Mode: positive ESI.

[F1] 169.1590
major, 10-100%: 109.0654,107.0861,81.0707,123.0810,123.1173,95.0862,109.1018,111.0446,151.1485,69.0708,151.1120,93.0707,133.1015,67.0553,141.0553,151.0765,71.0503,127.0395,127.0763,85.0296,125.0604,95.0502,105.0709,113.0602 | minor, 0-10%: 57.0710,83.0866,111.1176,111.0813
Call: C11H21O+; most likely C11H20O as [M+H]+. No structure assigned. Confidence 0.89. tR 15.0 min.
Peak assignments: 57.0710: C4H9+; 67.0553: C5H7+; 69.0708: C5H9+; 71.0503: C4H7O+ (C7H14 lost); 81.0707: C6H9+ (C5H12O lost); 83.0866: C6H11+ (C5H10O lost); 95.0862: C7H11+ (C4H10O lost); 107.0861: C8H11+ (C3H10O lost); 109.1018: C8H13+ (C3H8O lost); 111.0813: C7H11O+ (C4H10 lost); 111.1176: C8H15+ (C3H6O lost); 123.1173: C9H15+ (C2H6O lost); 151.1485: C11H19+ (H2O lost)

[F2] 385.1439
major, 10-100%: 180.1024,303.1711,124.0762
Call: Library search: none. Candidate ion formulas, none certain: C17H25N2O6S+, score 0.41. tR 15.1 min.

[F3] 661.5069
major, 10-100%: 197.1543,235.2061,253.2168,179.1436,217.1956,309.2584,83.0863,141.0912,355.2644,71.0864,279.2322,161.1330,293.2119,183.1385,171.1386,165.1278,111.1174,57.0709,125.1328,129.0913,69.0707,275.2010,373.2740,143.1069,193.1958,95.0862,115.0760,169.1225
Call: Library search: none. Candidate ion formulas, none certain: C40H69O7+, score 0.53. The first would be C40H68O7 as [M+H]+. Under C40H69O7+: assigned ions: 373.2740 C24H37O3+, 355.2644 C24H35O2+, 309.2584 C23H33+, 293.2119 C18H29O3+, 279.2322 C18H31O2+, 275.2010 C18H27O2+, 253.2168 C16H29O2+, 235.2061 C16H27O+, 217.1956 C16H25+, 197.1543 C12H21O2+, 193.1958 C14H25+, 183.1385 C11H19O2+, 179.1436 C12H19O+, 171.1386 C10H19O2+, 169.1225 C10H17O2+, 165.1278 C11H17O+, 161.1330 C12H17+, 143.1069 C8H15O2+, 141.0912 C8H13O2+, 129.0913 C7H13O2+, 125.1328 C9H17+, 115.0760 C6H11O2+, 111.1174 C8H15+, 95.0862 C7H11+, 83.0863 C6H11+, 71.0864 C5H11+, 69.0707 C5H9+, 57.0709 C4H9+. tR 15.1 min.

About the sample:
Sample origin: Mus musculus
Instrument: Q-Exactive
Study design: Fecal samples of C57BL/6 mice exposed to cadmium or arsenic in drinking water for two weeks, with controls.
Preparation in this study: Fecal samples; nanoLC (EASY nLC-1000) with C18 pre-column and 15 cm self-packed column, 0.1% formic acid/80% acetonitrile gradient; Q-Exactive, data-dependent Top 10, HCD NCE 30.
Run details: strain: C57BL/6; method: nanoLC Q-Exactive positive DDA; medium: drinking water; time: 2 weeks exposure; material: feces
Study: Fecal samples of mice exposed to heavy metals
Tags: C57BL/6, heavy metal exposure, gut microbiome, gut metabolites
